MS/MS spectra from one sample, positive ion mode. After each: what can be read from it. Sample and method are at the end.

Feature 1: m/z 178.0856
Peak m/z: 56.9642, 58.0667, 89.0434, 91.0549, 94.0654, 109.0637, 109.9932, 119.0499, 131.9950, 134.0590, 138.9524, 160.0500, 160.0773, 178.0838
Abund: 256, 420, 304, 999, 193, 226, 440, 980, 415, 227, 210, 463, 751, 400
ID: Likely formula C10H11NO2 ([M+H]+, ion C10H12NO2+).

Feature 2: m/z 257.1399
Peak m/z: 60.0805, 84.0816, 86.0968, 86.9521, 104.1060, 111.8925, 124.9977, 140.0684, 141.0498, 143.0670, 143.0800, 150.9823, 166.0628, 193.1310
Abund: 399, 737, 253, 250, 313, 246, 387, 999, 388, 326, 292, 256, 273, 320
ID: Low-mass fragments fit 104.1060 C5H14NO+, 86.0968 C5H12N+, 60.0805 C3H10N+. Often a marker: 104.1060 (choline), 86.0968 (leucine or isoleucine immonium); isomers are possible.

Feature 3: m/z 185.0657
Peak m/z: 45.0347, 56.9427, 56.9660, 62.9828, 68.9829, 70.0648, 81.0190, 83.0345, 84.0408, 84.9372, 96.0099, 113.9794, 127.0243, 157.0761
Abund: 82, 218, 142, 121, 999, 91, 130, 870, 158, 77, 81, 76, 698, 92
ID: Unknown.

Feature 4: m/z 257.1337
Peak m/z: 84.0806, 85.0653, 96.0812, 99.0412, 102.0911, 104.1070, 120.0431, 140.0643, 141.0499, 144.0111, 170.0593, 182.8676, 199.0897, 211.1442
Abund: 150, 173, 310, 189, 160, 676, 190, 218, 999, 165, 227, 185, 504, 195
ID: Low-mass fragments fit 104.1070 C5H14NO+, 96.0812 C6H10N+, 85.0653 C5H9O+. Often a marker: 104.1070 (choline); isomers are possible.

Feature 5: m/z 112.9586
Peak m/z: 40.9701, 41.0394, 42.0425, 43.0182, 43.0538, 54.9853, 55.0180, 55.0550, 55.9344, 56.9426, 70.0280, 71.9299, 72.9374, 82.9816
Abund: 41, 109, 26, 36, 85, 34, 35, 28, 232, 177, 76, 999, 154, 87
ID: Not annotated.

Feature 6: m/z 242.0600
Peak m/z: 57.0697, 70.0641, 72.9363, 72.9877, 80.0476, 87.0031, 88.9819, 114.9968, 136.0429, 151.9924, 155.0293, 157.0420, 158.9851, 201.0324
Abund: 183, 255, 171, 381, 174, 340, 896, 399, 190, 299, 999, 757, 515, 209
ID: Low-mass fragments fit 57.0697 C4H9+.

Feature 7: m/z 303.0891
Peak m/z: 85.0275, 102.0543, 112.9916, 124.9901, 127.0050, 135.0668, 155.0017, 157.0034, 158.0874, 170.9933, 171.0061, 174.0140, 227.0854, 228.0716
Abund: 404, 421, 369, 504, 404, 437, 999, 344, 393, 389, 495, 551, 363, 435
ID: Low-mass fragments fit 102.0543 C4H8NO2+, 85.0275 C4H5O2+.

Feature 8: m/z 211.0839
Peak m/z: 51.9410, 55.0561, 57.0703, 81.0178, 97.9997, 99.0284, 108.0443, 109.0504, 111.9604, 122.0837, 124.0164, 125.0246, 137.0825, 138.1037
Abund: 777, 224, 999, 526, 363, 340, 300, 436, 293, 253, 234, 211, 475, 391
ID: Low-mass fragments fit 108.0443 C6H6NO+, 57.0703 C4H9+.

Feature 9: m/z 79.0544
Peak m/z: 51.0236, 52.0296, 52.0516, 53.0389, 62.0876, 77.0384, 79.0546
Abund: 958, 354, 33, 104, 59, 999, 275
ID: Best ion formula, uncertain: C6H7+.

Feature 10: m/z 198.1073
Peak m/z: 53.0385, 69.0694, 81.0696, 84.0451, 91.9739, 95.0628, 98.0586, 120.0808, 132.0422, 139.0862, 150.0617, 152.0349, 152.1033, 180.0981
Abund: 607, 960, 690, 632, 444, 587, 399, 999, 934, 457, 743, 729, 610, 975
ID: Losses from the precursor: H2O to 180.0981. Low-mass fragments fit 120.0808 C8H10N+, 81.0696 C6H9+, 69.0694 C5H9+, 53.0385 C4H5+. Often a marker: 120.0808 (phenylalanine immonium); isomers are possible.

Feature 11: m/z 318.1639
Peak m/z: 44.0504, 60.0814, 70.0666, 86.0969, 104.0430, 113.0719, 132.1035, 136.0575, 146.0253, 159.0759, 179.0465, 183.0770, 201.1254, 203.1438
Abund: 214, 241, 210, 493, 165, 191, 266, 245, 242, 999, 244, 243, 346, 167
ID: Low-mass fragments fit 159.0759 C6H11N2O3+, 86.0969 C5H12N+, 60.0814 C3H10N+. Often a marker: 86.0969 (leucine or isoleucine immonium); isomers are possible.

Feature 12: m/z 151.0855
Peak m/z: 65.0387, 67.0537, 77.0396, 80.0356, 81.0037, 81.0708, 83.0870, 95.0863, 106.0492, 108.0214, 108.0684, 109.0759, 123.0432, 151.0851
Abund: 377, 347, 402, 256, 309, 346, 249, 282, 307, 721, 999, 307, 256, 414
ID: Losses from the precursor: C2H2O to 109.0759. Low-mass fragments fit 109.0759 C6H9N2+, 67.0537 C5H7+, 65.0387 C5H5+.

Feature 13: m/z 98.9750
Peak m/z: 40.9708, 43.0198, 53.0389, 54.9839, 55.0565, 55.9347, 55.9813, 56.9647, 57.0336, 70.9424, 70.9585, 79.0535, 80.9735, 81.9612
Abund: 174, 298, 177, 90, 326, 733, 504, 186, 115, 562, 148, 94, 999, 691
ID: Reads as inorganic or metal-containing ion. Confidence 0.80.

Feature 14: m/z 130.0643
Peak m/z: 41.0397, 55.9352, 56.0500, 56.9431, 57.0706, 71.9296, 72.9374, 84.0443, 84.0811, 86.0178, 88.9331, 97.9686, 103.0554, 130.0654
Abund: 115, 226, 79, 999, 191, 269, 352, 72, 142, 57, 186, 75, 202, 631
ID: Low-mass fragments fit 57.0706 C4H9+, 56.0500 C3H6N+.

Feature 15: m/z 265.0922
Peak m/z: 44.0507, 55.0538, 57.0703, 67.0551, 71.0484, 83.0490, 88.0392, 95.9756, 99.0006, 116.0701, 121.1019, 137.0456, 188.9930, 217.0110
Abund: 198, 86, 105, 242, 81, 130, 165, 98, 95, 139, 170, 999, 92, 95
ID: Likely formula C11H12N4O4 ([M+H]+, ion C11H13N4O4+). Confidence 0.78.
Structure candidates for C11H12N4O4 [M+H]+, most likely first: OCC1=CC(n2cnc3c(O)ncnc32)C(O)C1O 0.29 | other 0.71
Peak formulas, by exact mass: 137.0456 C5H5N4O+ | 121.1019 C9H13+ | 116.0701 C5H10NO2+ | 88.0392 C3H6NO2+ | 83.0490 C5H7O+ | 71.0484 C4H7O+ | 67.0551 C5H7+ | 57.0703 C4H9+ | 55.0538 C4H7+

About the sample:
Source: Homo sapiens
MS platform: 6545 Q-TOF LC/MS
Dataset: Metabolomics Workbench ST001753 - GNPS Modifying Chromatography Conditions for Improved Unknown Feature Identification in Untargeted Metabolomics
